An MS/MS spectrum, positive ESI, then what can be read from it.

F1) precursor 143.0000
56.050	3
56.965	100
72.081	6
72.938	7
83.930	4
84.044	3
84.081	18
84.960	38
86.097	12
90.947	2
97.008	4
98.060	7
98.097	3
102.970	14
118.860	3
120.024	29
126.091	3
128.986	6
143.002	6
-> Unassigned. Eluted at 22 s.

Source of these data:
Organism: Rattus
Acquired on: Q Exactive
Preparation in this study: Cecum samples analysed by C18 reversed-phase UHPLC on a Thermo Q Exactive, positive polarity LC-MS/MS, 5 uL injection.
Material: cecum
Method: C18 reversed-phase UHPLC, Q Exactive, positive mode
Study: SEED - Rat Cecum
